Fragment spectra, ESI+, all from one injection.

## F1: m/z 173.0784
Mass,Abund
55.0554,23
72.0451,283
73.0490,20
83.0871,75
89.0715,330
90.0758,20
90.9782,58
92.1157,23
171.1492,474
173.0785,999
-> Composition C6H14NaO4+; not identified further. This ion alone may not settle the call. RT = 11.2 min

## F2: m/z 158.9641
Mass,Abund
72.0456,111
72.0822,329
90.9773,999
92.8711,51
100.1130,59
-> Unknown. RT = 11.3 min

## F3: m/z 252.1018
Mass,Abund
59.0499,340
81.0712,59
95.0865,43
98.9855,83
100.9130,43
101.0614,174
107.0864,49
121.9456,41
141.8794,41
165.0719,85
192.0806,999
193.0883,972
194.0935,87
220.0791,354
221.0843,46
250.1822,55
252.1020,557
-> Fragment formulas: 192.0806 C14H10N+, 59.0499 C3H7O+. [M+H]+ of C16H13NO2; best candidate, uncertain: methyl benzo[b][1]benzazepine-11-carboxylate, COC(=O)N1c2ccccc2C=Cc2ccccc21. Estimated probability 0.59. RT = 11.3 min.
Candidates for C16H13NO2 [M+H]+, with the chance of each: methyl benzo[b][1]benzazepine-11-carboxylate, COC(=O)N1c2ccccc2C=Cc2ccccc21: 0.59; other: 0.41

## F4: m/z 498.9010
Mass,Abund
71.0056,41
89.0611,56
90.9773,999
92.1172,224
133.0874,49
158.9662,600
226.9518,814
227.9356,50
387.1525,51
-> Probably not a sample metabolite as such: salt cluster ion, C7H3O10F6Na6+. Estimated probability 0.96. RT = 11.3 min

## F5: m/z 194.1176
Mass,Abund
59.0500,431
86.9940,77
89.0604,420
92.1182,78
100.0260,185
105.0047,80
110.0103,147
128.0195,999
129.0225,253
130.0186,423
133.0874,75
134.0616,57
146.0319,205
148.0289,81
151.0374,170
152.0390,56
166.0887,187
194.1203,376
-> Main product ions: 134.0616 C8H8NO+, 59.0500 C3H7O+. Ion formula probably C11H16NO2+. Some main peaks are unassigned, so the spectrum may be mixed. RT = 11.3 min

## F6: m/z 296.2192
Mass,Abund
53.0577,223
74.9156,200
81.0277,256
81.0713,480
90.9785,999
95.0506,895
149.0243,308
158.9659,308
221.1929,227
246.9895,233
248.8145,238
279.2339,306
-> Fragments with one fitting formula: 95.0506 C6H7O+, 81.0713 C6H9+. RT = 11.3 min

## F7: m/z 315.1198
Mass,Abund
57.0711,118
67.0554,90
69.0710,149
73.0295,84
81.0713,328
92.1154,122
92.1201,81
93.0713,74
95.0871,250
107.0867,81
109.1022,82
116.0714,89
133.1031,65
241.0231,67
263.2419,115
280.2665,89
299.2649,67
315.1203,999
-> Fragments with one fitting formula: 95.0871 C7H11+, 81.0713 C6H9+, 69.0710 C5H9+, 67.0554 C5H7+, 57.0711 C4H9+. RT = 11.4 min

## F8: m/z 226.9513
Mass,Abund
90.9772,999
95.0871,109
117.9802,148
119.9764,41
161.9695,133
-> Probably not a sample metabolite as such: salt cluster ion, C3HO4F3Na3+. Estimated probability 0.93. RT = 11.3 min

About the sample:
Organism listed for the study: Law enforcement seizures, Powder
Study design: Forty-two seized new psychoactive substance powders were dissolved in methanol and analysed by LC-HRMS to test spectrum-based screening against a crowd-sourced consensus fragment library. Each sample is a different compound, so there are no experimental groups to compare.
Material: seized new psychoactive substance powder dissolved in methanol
Extract: methanol
Project: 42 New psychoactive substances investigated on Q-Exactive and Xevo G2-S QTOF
